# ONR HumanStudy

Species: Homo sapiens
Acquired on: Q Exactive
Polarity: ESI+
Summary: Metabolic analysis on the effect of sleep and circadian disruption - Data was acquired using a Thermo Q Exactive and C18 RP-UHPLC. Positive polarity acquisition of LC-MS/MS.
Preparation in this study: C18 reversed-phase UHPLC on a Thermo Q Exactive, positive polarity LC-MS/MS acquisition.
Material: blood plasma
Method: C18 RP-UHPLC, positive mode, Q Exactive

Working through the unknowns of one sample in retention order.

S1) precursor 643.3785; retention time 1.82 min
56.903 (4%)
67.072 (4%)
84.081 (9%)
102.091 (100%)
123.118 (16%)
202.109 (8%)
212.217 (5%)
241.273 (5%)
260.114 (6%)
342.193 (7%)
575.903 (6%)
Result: Low-mass fragments fit 123.118 C9H15+, 84.081 C5H10N+. No formula scored well. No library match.

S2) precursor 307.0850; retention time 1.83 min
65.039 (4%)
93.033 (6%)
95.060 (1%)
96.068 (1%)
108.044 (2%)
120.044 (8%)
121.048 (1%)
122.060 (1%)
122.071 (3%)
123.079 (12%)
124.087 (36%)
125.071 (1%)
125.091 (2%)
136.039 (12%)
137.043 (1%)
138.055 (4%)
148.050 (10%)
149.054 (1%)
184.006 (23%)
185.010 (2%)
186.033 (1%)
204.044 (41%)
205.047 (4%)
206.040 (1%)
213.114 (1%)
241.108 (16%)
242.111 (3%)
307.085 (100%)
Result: Likely Cc1cc(C)nc(NS(=O)(=O)c2ccc(NC=O)cc2)n1 (C13H14N4O3S, [M+H]+). Likely class: Benzene and substituted derivatives. (p = 0.73).
Possible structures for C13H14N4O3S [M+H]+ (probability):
  Cc1cc(C)nc(NS(=O)(=O)c2ccc(NC=O)cc2)n1 73%
  something else 27%
Peaks:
  307.085: C13H15N4O3S+ (precursor)
  241.108: C13H13N4O+
  204.044: C6H10N3O3S+
  184.006: C7H6NO3S+ (piece *S(=O)(=O)c1ccc(NC=O)cc1)
  148.050: C7H6N3O+
  138.055: C7H8NO2+
  136.039: C7H6NO2+
  124.087: C6H10N3+ (piece *Nc1nc(C)cc(C)n1)
  123.079: C6H9N3+•
  122.071: C6H8N3+ (piece *Nc1nc(C)cc(C)n1)
  120.044: C7H6NO+ (piece *c1ccc(NC=O)cc1)
  108.044: C6H6NO+
  93.033: C6H5O+
  65.039: C5H5+

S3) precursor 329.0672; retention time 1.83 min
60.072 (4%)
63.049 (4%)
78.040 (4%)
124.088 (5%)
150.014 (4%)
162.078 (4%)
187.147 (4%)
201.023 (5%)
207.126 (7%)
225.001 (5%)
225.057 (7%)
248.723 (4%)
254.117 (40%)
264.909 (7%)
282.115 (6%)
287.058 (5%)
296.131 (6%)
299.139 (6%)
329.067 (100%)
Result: Ion formula C13H14N4NaO3S+; adduct and structure open. This ion alone may not settle the call.

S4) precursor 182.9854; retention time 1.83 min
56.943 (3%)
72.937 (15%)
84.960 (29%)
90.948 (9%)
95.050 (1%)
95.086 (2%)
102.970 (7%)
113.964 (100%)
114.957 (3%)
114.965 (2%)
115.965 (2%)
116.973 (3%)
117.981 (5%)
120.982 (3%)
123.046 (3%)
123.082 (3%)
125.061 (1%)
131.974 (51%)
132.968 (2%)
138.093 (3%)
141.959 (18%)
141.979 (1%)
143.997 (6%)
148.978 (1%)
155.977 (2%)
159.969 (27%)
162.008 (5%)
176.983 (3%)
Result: Likely inorganic or metal-containing ion. (p = 0.80)

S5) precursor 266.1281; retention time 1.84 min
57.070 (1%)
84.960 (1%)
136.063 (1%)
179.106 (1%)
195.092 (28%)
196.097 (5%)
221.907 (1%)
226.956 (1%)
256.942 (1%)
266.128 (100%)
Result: Likely formula C16H15N3O ([M+H]+, ion C16H16N3O+). (p = 0.85).
Peaks:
  266.128: C16H16N3O+ (precursor)
  195.092: C13H11N2+

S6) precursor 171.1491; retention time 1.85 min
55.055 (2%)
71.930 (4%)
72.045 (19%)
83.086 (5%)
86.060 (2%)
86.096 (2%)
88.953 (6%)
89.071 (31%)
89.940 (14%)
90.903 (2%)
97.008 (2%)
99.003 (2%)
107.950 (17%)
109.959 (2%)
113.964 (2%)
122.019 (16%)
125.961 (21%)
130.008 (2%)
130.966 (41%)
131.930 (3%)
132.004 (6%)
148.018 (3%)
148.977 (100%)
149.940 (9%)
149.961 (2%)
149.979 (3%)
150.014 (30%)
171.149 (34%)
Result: Best ion formula, uncertain: C9H19N2O+. Some main peaks are unassigned, so the spectrum may be mixed.

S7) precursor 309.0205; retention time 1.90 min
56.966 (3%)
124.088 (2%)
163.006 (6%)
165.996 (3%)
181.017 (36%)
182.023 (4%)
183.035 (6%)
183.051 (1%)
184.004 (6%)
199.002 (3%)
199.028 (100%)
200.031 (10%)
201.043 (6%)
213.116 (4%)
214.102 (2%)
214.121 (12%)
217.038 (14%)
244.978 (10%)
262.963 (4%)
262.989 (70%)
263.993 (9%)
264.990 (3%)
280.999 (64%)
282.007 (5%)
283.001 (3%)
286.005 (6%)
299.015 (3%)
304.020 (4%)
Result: Reads as calcium adduct ion (CaC11H13N2O4S+). (p = 0.67)

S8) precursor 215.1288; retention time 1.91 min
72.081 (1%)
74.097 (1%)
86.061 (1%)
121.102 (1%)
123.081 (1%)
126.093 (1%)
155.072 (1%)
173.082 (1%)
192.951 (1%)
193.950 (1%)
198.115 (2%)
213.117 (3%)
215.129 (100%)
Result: Precursor loses C3H6 to 173.082. Low-mass fragments fit 123.081 C8H11O+, 121.102 C9H13+, 74.097 C4H12N+, 72.081 C4H10N+. No formula scored well. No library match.

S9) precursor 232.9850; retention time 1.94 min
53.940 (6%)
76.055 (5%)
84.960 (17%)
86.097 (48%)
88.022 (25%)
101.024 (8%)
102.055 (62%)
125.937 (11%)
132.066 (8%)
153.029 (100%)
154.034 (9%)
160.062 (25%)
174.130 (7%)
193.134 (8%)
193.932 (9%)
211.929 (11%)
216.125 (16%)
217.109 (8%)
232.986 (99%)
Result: Precursor loses SO3 to 153.029. Low-mass fragments fit 153.029 C6H5N2O3+, 101.024 C4H5O3+. No formula scored well. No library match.

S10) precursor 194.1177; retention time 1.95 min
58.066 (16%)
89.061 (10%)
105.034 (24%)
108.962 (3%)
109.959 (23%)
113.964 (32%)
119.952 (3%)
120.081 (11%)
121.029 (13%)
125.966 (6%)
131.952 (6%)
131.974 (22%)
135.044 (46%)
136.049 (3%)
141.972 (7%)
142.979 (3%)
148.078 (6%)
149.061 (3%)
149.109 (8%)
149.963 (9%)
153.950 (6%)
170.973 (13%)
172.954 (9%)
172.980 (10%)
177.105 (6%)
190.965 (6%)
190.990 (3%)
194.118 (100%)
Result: Likely formula C11H15NO2 ([M+H]+, ion C11H16NO2+).

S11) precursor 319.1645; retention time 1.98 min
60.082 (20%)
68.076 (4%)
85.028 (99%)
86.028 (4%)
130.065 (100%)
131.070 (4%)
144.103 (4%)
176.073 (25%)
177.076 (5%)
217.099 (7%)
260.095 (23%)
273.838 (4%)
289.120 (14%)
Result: Low-mass fragments fit 130.065 C9H8N+, 85.028 C4H5O2+, 60.082 C3H10N+. No formula scored well. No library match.

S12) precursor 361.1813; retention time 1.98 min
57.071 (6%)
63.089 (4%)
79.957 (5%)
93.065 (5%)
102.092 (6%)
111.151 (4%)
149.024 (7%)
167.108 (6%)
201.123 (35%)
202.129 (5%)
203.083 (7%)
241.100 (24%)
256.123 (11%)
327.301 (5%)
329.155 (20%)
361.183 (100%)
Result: Precursor loses CH4O to 329.155. Low-mass fragments fit 102.092 C5H12NO+, 57.071 C4H9+. No formula scored well. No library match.

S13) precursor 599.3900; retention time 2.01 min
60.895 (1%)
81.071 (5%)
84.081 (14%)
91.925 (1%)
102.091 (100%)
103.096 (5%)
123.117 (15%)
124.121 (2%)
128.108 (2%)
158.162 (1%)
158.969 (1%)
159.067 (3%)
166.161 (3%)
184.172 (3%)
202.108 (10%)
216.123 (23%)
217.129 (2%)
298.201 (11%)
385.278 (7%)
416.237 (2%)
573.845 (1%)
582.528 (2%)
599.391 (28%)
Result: Low-mass fragments fit 123.117 C9H15+, 84.081 C5H10N+. No formula scored well. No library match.

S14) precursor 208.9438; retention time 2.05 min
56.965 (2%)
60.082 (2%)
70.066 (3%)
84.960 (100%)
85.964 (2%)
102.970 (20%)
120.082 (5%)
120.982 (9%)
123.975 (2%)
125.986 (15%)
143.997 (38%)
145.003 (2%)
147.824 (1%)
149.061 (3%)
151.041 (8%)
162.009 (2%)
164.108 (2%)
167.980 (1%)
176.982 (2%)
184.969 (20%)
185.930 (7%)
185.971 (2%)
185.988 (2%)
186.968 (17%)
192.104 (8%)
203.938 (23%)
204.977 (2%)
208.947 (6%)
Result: Likely inorganic or metal-containing ion. (p = 0.80)

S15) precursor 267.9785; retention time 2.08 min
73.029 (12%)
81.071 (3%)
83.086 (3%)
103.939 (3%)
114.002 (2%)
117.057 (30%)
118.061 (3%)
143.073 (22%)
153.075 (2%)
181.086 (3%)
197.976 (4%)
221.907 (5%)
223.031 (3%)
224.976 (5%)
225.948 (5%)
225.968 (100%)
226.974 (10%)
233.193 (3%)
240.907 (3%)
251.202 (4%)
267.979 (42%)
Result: Precursor loses C2H2O to 225.968. Low-mass fragments fit 73.029 C3H5O2+. No formula scored well. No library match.

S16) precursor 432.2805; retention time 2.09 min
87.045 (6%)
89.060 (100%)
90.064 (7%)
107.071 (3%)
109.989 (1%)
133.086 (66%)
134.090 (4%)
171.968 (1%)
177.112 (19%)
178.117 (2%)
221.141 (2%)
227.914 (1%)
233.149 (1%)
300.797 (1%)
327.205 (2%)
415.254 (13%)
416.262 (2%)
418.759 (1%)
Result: Likely Nonaethylene glycol, OCCOCCOCCOCCOCCOCCOCCOCCOCCO (C18H38O10, [M+NH4]+). (p = 0.87).
Possible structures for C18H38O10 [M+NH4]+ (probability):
  Nonaethylene glycol, OCCOCCOCCOCCOCCOCCOCCOCCOCCO 87%
  something else 13%
Peaks:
  415.254: C18H39O10+
  177.112: C8H17O4+ (piece *CCOCCOCCOCCO)
  133.086: C6H13O3+ (piece *CCOCCOCCO)
  89.060: C4H9O2+ (piece *CCOCCO)
  87.045: C4H7O2+

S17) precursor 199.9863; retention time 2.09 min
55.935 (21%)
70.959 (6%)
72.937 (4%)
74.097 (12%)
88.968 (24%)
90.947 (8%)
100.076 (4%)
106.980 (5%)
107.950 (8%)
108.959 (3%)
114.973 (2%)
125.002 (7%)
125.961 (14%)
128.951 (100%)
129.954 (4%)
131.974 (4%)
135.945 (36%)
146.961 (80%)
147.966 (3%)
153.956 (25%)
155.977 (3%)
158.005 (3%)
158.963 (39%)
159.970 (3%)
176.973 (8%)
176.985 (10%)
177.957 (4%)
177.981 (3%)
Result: Likely inorganic or metal-containing ion. (p = 0.80)

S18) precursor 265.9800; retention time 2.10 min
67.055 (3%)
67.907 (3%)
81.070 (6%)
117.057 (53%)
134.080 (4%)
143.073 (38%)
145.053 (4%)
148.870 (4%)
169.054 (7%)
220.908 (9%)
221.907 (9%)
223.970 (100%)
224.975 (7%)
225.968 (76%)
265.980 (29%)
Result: Best ion formula, uncertain: C11H9BrNO2+. (p = 0.63).
Peaks:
  265.980: C11H9BrNO2+ (precursor)
  223.970: C9H7BrNO+
  143.073: C10H9N+•
  117.057: C8H7N+•

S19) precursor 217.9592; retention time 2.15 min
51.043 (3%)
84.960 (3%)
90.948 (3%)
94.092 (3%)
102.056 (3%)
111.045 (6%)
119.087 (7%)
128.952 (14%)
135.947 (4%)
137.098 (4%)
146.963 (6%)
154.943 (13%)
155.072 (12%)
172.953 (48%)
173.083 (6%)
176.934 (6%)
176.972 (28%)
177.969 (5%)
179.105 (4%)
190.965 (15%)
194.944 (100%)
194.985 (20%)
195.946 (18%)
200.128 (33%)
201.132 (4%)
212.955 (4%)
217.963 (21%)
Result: Likely inorganic or metal-containing ion. (p = 0.80)
